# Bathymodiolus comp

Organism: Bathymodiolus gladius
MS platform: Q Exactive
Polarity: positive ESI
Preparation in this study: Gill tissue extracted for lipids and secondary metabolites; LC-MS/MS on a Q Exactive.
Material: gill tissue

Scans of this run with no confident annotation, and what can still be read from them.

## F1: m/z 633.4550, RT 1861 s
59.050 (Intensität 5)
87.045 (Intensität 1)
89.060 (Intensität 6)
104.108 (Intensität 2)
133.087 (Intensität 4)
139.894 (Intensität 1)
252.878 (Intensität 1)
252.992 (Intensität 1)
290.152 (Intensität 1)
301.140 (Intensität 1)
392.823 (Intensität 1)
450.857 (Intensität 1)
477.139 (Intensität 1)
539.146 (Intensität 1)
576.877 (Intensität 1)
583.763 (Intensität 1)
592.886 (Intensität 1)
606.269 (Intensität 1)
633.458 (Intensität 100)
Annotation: [M+Na]+ of C32H66O10; a weak lead is CCCCCCCCCCCCCCOCCOCCOCCOCCOCCOCCOCCOCCOCCO or something close to it.
Structure candidates for C32H66O10 [M+Na]+, most likely first: 56% CCCCCCCCCCCCCCOCCOCCOCCOCCOCCOCCOCCOCCOCCO; 44% not listed
Annotated peaks: 59.050: C3H7O+; 87.045: C4H7O2+; 89.060: C4H9O2+; 133.087: C6H13O3+; 633.458: precursor

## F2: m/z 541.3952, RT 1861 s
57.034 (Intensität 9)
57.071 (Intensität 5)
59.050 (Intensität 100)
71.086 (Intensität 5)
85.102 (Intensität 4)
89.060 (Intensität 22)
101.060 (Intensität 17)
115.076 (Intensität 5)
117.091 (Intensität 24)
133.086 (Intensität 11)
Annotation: [M+H]+ of C27H56O10; best candidate, uncertain: PPG (9), CC(O)COC(C)COC(C)COC(C)COC(C)COC(C)COC(C)COC(C)COC(C)CO. Likely class: Organooxygen compounds.
Structure candidates for C27H56O10 [M+H]+, most likely first: 50% PPG (9), CC(O)COC(C)COC(C)COC(C)COC(C)COC(C)COC(C)COC(C)COC(C)CO; 50% not listed
Annotated peaks: 57.034: C3H5O+; 57.071: C4H9+; 59.050: C3H7O+; 71.086: C5H11+; 85.102: C6H13+; 89.060: C4H9O2+; 101.060: C5H9O2+; 115.076: C6H11O2+; 117.091: C6H13O2+; 133.086: C6H13O3+

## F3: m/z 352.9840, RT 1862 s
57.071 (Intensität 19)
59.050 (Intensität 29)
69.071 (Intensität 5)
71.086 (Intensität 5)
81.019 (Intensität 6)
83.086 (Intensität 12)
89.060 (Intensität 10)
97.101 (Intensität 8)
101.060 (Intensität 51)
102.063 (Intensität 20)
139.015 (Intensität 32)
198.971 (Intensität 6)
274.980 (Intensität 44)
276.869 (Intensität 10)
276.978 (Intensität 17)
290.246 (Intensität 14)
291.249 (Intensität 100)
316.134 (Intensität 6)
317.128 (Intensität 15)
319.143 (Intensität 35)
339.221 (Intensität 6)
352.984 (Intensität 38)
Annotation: Low-mass fragments fit 101.060 C5H9O2+, 97.101 C7H13+, 89.060 C4H9O2+, 83.086 C6H11+, 71.086 C5H11+, 69.071 C5H9+. No formula scored well. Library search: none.

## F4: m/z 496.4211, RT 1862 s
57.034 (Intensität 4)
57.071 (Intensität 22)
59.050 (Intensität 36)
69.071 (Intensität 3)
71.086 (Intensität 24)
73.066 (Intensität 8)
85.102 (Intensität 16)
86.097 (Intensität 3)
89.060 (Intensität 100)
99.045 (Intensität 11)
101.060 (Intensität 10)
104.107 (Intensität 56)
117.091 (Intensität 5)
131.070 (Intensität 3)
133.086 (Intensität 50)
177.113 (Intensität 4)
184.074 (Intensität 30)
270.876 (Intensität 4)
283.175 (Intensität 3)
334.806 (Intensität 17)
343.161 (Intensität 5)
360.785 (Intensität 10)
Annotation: Best ion formula, uncertain: C26H58NO7+.
Annotated peaks: 57.071: C4H9+; 59.050: C3H7O+; 71.086: C5H11+; 73.066: C4H9O+; 85.102: C6H13+; 99.045: C5H7O2+; 101.060: C5H9O2+; 117.091: C6H13O2+

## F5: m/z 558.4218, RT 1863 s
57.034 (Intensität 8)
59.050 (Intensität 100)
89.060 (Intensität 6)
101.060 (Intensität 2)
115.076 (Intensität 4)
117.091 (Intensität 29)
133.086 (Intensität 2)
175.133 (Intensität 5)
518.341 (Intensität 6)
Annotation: [M+NH4]+ of C27H56O10; best candidate, uncertain: PPG (9), CC(O)COC(C)COC(C)COC(C)COC(C)COC(C)COC(C)COC(C)COC(C)CO. Likely class: Organooxygen compounds.
Structure candidates for C27H56O10 [M+NH4]+, most likely first: 58% PPG (9), CC(O)COC(C)COC(C)COC(C)COC(C)COC(C)COC(C)COC(C)COC(C)CO; 42% not listed
Annotated peaks: 57.034: C3H5O+; 59.050: C3H7O+; 89.060: C4H9O2+; 115.076: C6H11O2+; 117.091: C6H13O2+; 175.133: C9H19O3+

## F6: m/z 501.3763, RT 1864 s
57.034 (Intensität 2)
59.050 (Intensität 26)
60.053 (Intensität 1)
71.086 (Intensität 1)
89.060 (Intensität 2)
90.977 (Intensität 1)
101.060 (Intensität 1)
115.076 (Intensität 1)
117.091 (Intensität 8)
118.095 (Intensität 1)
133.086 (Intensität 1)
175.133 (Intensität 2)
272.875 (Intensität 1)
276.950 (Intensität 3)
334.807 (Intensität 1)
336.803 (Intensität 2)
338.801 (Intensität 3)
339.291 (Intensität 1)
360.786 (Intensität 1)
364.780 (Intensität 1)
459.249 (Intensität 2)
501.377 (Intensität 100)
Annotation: Best ion formula, uncertain: C26H54NaO7+.
Structure candidates for C26H54O7 [M+Na]+, most likely first: 12% CCCCCCCCOCC(C)OCC(C)OCC(C)OCC(C)OCC(C)OCC(C)O (in silico); 10% CCCCCCCCOC(C)COC(C)COC(C)COC(C)COC(C)COC(C)CO; 4% CCCCOCC(C)OCC(C)OCC(C)OCC(C)OCC(C)OCC(C)OCCCC; 74% not listed
Annotated peaks: 57.034: C3H5O+; 59.050: C3H7O+; 115.076: C6H11O2+; 117.091: C6H13O2+; 175.133: C9H19O3+; 501.377: precursor

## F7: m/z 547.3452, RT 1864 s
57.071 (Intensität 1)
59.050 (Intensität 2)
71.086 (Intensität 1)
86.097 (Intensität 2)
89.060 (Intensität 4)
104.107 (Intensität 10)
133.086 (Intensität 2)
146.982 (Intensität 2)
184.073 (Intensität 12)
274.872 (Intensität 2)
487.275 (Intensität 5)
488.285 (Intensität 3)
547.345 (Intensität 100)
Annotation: Low-mass fragments fit 133.086 C6H13O3+, 104.107 C5H14NO+, 89.060 C4H9O2+, 86.097 C5H12N+. No formula scored well. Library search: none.

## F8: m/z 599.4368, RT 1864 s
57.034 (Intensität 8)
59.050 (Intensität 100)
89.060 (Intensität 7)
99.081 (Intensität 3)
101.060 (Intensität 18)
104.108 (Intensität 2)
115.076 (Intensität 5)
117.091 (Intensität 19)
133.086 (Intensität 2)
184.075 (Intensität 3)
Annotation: [M+H]+ of C30H62O11; a weak lead is CC(O)COC(C)COC(C)COC(C)COC(C)COCC(C)OCC(C)OCC(C)OCC(C)OCC(C)O or something close to it. Likely class: Organooxygen compounds.
Structure candidates for C30H62O11 [M+H]+, most likely first: 30% PPG (10), CC(O)COC(C)COC(C)COC(C)COC(C)COC(C)COC(C)COC(C)COC(C)COC(C)CO; 13% CC(O)COC(C)COC(C)COC(C)COC(C)COCC(C)OCC(C)OCC(C)OCC(C)OCC(C)O; 57% not listed
Annotated peaks: 57.034: C3H5O+; 59.050: C3H7O+; 89.060: C4H9O2+; 101.060: C5H9O2+; 115.076: C6H11O2+; 117.091: C6H13O2+

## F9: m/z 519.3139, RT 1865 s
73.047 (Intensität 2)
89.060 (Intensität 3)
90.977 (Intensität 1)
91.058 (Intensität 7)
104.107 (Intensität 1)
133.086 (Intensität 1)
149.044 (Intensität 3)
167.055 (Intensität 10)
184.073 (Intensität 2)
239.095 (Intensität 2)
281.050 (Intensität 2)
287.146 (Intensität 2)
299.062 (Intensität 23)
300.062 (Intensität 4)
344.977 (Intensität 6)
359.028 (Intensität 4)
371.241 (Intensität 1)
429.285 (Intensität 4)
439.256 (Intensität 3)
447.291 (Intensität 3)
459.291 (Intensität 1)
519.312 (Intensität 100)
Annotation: Likely siloxane background ion.

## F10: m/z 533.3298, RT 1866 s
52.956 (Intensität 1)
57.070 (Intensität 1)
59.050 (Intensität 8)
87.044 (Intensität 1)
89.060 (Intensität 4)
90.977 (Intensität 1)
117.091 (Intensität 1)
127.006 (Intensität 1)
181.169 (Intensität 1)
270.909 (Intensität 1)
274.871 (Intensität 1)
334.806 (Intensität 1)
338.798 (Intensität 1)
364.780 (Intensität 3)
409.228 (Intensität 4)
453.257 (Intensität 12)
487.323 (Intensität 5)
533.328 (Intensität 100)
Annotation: Low-mass fragments fit 89.060 C4H9O2+, 87.044 C4H7O2+, 57.070 C4H9+. No formula scored well. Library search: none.

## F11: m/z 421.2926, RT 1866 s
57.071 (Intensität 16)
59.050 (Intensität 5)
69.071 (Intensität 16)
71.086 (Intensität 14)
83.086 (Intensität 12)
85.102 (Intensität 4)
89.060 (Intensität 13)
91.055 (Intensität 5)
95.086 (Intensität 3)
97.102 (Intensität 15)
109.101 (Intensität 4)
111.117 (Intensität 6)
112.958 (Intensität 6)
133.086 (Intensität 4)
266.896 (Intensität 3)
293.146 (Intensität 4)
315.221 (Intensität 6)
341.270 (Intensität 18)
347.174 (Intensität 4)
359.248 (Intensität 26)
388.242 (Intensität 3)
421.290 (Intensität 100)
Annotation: Low-mass fragments fit 133.086 C6H13O3+, 111.117 C8H15+, 109.101 C8H13+, 97.102 C7H13+, 95.086 C7H11+, 91.055 C7H7+, 89.060 C4H9O2+, 85.102 C6H13+, 83.086 C6H11+, 71.086 C5H11+, 69.071 C5H9+. No formula scored well. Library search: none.

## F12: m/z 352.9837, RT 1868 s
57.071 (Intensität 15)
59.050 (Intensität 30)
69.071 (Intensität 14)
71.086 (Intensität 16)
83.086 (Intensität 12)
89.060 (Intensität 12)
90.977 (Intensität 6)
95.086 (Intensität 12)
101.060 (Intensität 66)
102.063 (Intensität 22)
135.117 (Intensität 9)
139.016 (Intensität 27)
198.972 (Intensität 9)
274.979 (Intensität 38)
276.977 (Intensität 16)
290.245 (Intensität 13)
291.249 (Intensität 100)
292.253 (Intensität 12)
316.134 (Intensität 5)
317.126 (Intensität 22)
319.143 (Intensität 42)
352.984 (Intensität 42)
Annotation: Low-mass fragments fit 101.060 C5H9O2+, 95.086 C7H11+, 89.060 C4H9O2+, 83.086 C6H11+, 71.086 C5H11+, 69.071 C5H9+, 57.071 C4H9+. No formula scored well. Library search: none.

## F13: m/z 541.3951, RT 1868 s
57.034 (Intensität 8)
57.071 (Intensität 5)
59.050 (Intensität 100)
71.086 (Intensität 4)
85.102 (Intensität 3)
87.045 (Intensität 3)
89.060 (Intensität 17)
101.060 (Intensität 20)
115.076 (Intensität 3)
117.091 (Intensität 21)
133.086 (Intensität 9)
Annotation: [M+H]+ of C27H56O10; best candidate, uncertain: PPG (9), CC(O)COC(C)COC(C)COC(C)COC(C)COC(C)COC(C)COC(C)COC(C)CO. Likely class: Organooxygen compounds.
Structure candidates for C27H56O10 [M+H]+, most likely first: 50% PPG (9), CC(O)COC(C)COC(C)COC(C)COC(C)COC(C)COC(C)COC(C)COC(C)CO; 50% not listed
Annotated peaks: 57.034: C3H5O+; 57.071: C4H9+; 59.050: C3H7O+; 89.060: C4H9O2+; 101.060: C5H9O2+; 117.091: C6H13O2+; 133.086: C6H13O3+

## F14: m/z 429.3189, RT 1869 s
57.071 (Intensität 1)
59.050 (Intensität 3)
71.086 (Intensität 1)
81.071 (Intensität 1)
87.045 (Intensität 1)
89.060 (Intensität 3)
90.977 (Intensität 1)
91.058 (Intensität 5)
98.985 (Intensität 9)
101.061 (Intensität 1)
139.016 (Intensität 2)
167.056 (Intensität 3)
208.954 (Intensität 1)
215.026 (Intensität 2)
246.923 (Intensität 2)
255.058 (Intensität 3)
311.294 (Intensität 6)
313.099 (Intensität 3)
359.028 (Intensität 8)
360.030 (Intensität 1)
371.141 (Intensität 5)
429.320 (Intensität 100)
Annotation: Low-mass fragments fit 89.060 C4H9O2+, 87.045 C4H7O2+. No formula scored well. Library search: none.

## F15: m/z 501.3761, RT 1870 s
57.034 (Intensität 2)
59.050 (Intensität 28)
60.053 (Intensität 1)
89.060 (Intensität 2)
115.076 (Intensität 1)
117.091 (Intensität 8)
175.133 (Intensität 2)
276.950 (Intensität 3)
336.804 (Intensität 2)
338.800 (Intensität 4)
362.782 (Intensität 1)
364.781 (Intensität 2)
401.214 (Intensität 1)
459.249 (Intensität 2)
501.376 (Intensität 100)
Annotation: Best ion formula, uncertain: C26H54NaO7+.
Structure candidates for C26H54O7 [M+Na]+, most likely first: 12% CCCCCCCCOCC(C)OCC(C)OCC(C)OCC(C)OCC(C)OCC(C)O (in silico); 10% CCCCCCCCOC(C)COC(C)COC(C)COC(C)COC(C)COC(C)CO; 4% CCCCOCC(C)OCC(C)OCC(C)OCC(C)OCC(C)OCC(C)OCCCC; 74% not listed
Annotated peaks: 57.034: C3H5O+; 59.050: C3H7O+; 117.091: C6H13O2+; 175.133: C9H19O3+; 501.376: precursor

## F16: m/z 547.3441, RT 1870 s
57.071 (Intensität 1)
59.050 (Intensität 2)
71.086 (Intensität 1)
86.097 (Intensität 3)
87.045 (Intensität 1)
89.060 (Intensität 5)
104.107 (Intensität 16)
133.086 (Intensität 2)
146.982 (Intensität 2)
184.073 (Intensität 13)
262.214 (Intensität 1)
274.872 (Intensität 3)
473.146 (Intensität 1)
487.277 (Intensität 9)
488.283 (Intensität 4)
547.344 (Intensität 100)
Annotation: Low-mass fragments fit 133.086 C6H13O3+, 104.107 C5H14NO+, 89.060 C4H9O2+, 86.097 C5H12N+, 59.050 C3H7O+. No formula scored well. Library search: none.

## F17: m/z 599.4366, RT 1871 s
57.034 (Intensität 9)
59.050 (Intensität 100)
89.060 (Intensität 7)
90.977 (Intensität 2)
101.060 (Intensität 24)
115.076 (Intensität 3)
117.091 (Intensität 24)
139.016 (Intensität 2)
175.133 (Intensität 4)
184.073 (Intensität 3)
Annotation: [M+H]+ of C30H62O11; a weak lead is CC(O)COC(C)COC(C)COC(C)COC(C)COCC(C)OCC(C)OCC(C)OCC(C)OCC(C)O or something close to it. Likely class: Organooxygen compounds.
Structure candidates for C30H62O11 [M+H]+, most likely first: 30% PPG (10), CC(O)COC(C)COC(C)COC(C)COC(C)COC(C)COC(C)COC(C)COC(C)COC(C)CO; 13% CC(O)COC(C)COC(C)COC(C)COC(C)COCC(C)OCC(C)OCC(C)OCC(C)OCC(C)O; 57% not listed
Annotated peaks: 57.034: C3H5O+; 59.050: C3H7O+; 89.060: C4H9O2+; 101.060: C5H9O2+; 117.091: C6H13O2+

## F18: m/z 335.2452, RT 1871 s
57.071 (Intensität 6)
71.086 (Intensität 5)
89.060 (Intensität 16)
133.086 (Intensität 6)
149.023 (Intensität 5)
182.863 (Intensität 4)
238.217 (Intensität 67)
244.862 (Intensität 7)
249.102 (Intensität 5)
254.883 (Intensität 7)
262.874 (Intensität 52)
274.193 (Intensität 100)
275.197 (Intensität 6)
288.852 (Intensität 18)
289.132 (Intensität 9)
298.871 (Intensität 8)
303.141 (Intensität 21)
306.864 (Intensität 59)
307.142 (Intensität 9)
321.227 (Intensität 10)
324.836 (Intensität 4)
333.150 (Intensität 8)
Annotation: Low-mass fragments fit 133.086 C6H13O3+, 89.060 C4H9O2+. No formula scored well. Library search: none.

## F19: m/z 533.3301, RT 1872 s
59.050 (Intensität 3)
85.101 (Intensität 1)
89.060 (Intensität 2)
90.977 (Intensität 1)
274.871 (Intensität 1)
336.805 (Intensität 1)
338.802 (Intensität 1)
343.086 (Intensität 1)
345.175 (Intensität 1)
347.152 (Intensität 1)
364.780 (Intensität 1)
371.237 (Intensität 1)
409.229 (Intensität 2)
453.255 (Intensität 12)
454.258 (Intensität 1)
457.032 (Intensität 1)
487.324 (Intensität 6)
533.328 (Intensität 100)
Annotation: Low-mass fragments fit 89.060 C4H9O2+, 85.101 C6H13+. No formula scored well. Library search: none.

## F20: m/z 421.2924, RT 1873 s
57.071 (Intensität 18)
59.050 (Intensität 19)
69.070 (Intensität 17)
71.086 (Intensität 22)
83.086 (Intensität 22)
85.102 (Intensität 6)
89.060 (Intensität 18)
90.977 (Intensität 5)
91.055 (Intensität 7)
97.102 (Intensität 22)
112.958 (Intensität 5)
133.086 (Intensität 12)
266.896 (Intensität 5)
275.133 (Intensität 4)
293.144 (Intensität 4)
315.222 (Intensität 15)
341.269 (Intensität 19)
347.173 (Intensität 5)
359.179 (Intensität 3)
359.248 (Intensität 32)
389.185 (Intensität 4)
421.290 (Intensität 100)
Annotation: Low-mass fragments fit 133.086 C6H13O3+, 97.102 C7H13+, 89.060 C4H9O2+, 85.102 C6H13+, 83.086 C6H11+, 71.086 C5H11+, 69.070 C5H9+. No formula scored well. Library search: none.

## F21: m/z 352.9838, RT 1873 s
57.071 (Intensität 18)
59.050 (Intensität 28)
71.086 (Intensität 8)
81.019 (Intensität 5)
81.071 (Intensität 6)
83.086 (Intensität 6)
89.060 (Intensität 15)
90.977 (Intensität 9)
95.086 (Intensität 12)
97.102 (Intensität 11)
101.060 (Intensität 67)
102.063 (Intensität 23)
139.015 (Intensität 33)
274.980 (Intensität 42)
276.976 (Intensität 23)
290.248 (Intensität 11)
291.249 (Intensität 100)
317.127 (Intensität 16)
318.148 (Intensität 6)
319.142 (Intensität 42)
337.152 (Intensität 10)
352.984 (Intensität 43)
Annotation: Low-mass fragments fit 101.060 C5H9O2+, 97.102 C7H13+, 95.086 C7H11+, 89.060 C4H9O2+, 83.086 C6H11+, 71.086 C5H11+. No formula scored well. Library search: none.

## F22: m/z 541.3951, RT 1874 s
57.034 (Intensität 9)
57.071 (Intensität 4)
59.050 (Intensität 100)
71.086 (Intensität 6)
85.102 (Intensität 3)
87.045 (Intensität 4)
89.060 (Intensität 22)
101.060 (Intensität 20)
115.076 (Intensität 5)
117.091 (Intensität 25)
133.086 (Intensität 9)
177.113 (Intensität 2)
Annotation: [M+H]+ of C27H56O10; probably PPG (9), CC(O)COC(C)COC(C)COC(C)COC(C)COC(C)COC(C)COC(C)COC(C)CO or a near isomer. Likely class: Organooxygen compounds.
Structure candidates for C27H56O10 [M+H]+, most likely first: 36% PPG (9), CC(O)COC(C)COC(C)COC(C)COC(C)COC(C)COC(C)COC(C)COC(C)CO; 64% not listed
Annotated peaks: 57.034: C3H5O+; 59.050: C3H7O+; 71.086: C5H11+; 89.060: C4H9O2+; 101.060: C5H9O2+; 115.076: C6H11O2+; 117.091: C6H13O2+; 133.086: C6H13O3+
